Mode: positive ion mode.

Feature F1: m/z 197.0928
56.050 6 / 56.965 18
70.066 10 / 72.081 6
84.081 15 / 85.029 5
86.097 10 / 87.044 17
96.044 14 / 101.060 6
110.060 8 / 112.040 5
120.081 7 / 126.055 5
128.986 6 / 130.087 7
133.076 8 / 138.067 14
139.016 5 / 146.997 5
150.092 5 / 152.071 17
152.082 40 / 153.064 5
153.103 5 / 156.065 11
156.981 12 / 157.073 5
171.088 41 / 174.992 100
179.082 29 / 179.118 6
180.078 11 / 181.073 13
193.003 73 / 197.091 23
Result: Ion formula probably C9H13N2O3+. A better scan would help confirm this. Retention 0.3 min.

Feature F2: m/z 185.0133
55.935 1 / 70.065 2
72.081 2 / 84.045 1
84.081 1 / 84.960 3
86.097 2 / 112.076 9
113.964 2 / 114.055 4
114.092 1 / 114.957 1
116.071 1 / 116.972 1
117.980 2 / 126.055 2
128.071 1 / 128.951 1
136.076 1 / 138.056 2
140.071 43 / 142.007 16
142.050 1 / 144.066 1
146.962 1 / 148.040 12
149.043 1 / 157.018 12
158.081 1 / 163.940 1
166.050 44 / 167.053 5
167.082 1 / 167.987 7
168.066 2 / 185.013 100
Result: Ion formula probably C5H5N4O2S+. Retention 0.4 min.

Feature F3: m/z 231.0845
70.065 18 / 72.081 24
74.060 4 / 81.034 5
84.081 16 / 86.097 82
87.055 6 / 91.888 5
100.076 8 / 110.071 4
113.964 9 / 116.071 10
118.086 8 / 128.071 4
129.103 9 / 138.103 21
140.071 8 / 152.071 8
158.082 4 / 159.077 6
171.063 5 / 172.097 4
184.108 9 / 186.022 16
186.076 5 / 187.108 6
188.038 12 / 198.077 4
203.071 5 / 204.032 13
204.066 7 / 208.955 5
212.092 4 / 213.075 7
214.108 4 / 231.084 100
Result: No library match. No formula scored well. Small ions: 159.077 C6H11N2O3+, 152.071 C8H10NO2+, 140.071 C7H10NO2+, 138.103 C7H12N3+, 110.071 C5H8N3+, 100.076 C5H10NO+, 87.055 C3H7N2O+, 84.081 C5H10N+, 81.034 C5H5O+, 72.081 C4H10N+, 70.065 C4H8N+. Often a marker: 84.081 (lysine or pipecolate immonium), 70.065 (proline immonium); isomers are possible. Retention 0.4 min.

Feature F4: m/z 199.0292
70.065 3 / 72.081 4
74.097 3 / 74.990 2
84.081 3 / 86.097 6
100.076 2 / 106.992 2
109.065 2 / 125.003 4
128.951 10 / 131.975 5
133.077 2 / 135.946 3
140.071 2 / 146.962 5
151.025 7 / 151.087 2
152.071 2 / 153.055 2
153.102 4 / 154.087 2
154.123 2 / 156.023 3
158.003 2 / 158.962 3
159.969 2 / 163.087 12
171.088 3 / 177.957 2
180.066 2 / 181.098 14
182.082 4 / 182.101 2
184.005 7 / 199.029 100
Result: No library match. No formula scored well. Mass differences fit HNCO to 156.023, CH4S to 151.025. Small ions: 153.055 C8H9O3+. Retention 0.4 min.

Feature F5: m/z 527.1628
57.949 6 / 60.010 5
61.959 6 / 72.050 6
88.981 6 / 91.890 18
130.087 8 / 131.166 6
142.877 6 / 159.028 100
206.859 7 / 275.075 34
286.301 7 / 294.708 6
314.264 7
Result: Ion formula probably C20H24N8NaO8+. Another ion of the same compound would help confirm this. Retention 0.4 min.
Peaks: m/z 159.028 C5H4N4NaO+ | m/z 130.087 C6H12NO2+

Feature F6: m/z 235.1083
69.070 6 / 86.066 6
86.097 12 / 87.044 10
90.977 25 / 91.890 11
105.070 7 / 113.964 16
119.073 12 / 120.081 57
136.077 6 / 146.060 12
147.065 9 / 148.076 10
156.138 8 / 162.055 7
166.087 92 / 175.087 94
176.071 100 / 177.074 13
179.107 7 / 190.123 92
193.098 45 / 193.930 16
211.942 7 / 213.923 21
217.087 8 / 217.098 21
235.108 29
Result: C12H15N2O3+; most likely C12H14N2O3 as [M+H]+. No structure assigned. Retention 1.0 min.
Peaks: m/z 235.108 precursor | m/z 217.098 C12H13N2O2+ loss of H2O | m/z 193.098 C10H13N2O2+ loss of C2H2O | m/z 179.107 C11H15O2+ loss of CN2O | m/z 176.071 C10H10NO2+ loss of C2H5NO | m/z 175.087 C10H11N2O+ loss of C2H4O2 | m/z 166.087 C9H12NO2+ loss of C3H3NO | m/z 162.055 C9H8NO2+ loss of C3H7NO | m/z 148.076 C9H10NO+ loss of C3H5NO2 | m/z 146.060 C9H8NO+ loss of C3H7NO2 | m/z 136.077 C8H10NO+ loss of C4H5NO2 | m/z 120.081 C8H10N+ | m/z 119.073 C8H9N+• | m/z 105.070 C8H9+ | m/z 87.044 C4H7O2+ | m/z 69.070 C5H9+

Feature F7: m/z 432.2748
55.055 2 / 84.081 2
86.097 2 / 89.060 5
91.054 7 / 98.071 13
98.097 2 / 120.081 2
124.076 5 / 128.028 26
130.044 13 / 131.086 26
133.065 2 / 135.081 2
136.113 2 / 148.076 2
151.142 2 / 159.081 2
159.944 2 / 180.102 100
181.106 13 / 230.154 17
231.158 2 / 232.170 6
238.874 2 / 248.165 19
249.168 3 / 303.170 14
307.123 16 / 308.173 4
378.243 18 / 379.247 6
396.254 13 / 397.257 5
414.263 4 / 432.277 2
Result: Ion formula probably C25H38NO5+. Retention 3.2 min.
Peaks: m/z 432.277 precursor | m/z 396.254 C25H34NO3+ loss of 2 H2O | m/z 378.243 C25H32NO2+ loss of 3 H2O | m/z 248.165 C15H22NO2+ | m/z 232.170 C15H22NO+ | m/z 230.154 C15H20NO+ | m/z 180.102 C10H14NO2+ | m/z 131.086 C10H11+ | m/z 124.076 C7H10NO+ | m/z 91.054 C7H7+

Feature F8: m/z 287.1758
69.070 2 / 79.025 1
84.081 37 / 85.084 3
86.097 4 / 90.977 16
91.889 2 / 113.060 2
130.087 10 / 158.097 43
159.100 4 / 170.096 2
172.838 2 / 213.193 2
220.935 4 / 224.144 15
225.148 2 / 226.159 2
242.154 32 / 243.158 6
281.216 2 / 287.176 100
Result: Ion formula probably C17H23N2O2+. Retention 3.5 min.
Peaks: m/z 287.176 precursor | m/z 242.154 C16H20NO+ loss of CH3NO | m/z 226.159 C16H20N+ loss of CH3NO2 | m/z 224.144 C16H18N+ loss of CH5NO2 | m/z 158.097 C11H12N+ | m/z 130.087 C6H12NO2+ | m/z 113.060 C6H9O2+ | m/z 86.097 C5H12N+ | m/z 84.081 C5H10N+

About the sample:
Organism: Homo sapiens
Instrument: Q Exactive
Preparation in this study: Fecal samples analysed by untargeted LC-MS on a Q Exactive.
Material: feces
Clinical group: inflammatory bowel disease
Data set: IBD Stool Samples Metabolomics
Tags: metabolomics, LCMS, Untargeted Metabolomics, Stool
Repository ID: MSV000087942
